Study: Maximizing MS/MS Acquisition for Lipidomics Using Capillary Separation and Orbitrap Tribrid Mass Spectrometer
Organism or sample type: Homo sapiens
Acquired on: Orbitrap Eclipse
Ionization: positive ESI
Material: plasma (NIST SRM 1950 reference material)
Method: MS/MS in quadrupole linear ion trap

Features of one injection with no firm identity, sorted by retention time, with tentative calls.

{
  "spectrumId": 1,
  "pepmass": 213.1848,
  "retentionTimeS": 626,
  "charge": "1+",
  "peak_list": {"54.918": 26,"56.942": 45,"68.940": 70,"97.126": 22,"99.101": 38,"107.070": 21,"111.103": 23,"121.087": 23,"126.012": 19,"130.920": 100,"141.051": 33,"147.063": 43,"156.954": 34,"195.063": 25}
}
Tentative composition C13H25O2+. Much of the strong signal is not assigned to this ion.

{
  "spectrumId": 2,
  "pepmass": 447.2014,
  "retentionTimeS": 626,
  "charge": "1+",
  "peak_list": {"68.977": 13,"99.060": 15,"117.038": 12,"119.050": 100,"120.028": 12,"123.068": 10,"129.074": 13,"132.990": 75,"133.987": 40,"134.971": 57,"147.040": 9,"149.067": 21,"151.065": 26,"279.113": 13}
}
Tentative composition C24H31O8+. A better scan would help confirm this. Much of the strong signal is not assigned to this ion.

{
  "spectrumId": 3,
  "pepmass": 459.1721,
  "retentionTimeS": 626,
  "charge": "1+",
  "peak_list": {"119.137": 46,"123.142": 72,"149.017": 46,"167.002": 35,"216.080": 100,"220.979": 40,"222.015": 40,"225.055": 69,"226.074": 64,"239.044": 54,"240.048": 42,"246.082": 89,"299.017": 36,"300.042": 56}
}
Formula: undetermined. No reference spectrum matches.

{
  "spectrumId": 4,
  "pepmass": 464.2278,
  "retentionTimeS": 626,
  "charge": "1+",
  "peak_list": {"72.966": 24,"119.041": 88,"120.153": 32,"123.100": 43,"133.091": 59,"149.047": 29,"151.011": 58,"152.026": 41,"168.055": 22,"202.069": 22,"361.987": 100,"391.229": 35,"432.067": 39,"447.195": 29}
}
The ion is C24H34NO8+. A better scan would help confirm this. Much of the strong signal is not assigned to this ion.

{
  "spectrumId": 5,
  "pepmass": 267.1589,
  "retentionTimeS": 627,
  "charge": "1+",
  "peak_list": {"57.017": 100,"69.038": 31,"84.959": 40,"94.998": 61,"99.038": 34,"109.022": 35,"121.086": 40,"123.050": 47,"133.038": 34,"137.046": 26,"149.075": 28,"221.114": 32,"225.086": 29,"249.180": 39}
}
Tentative composition C15H23O4+. Much of the strong signal is not assigned to this ion.

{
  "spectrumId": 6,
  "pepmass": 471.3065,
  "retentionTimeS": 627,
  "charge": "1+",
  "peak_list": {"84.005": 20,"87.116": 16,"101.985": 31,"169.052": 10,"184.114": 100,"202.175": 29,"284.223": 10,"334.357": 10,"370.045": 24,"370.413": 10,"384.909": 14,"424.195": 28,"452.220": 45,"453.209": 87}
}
Formula: undetermined. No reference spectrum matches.

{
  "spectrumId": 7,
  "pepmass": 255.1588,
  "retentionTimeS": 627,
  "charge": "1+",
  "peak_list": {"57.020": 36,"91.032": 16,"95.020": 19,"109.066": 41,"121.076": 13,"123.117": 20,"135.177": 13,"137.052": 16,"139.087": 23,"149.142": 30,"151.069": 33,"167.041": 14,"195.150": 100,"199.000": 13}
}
Mass differences fit C5H8O4 to 123.117. Formula: undetermined. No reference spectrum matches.

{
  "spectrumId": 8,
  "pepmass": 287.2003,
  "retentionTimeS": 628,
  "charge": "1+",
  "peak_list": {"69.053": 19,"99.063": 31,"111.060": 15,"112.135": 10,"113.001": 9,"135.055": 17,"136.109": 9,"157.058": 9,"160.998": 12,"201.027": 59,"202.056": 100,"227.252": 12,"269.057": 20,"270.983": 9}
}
Tentative composition C19H27O2+. This ion alone may not settle the call. Much of the strong signal is not assigned to this ion.
